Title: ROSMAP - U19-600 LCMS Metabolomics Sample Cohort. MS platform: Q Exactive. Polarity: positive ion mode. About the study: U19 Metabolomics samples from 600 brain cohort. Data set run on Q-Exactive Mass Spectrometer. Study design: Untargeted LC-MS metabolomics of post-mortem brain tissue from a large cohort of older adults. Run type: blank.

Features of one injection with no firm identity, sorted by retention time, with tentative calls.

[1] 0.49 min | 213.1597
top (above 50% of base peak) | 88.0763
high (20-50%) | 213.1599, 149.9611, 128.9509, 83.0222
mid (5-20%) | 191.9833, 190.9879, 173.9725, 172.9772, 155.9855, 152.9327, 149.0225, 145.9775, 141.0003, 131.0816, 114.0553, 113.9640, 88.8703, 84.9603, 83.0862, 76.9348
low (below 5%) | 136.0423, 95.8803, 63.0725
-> Tentatively N-cyclohexylmorpholine-4-carboxamide, O=C(NC1CCCCC1)N1CCOCC1 or a related isomer (C11H20N2O2, [M+H]+).

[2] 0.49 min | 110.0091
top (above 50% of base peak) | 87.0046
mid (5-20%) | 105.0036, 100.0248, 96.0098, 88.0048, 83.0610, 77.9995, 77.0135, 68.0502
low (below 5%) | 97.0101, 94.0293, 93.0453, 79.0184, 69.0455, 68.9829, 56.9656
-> Probably not a sample metabolite as such: magnesium adduct ion, MgC3H4NO2+. Confidence 0.94.

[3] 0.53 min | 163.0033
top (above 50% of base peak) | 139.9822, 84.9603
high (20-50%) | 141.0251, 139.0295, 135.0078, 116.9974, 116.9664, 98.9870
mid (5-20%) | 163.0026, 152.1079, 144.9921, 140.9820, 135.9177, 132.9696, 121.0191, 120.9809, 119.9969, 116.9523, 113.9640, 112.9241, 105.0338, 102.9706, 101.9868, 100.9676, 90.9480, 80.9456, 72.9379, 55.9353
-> Reads as inorganic or metal-containing ion. Confidence 0.80.
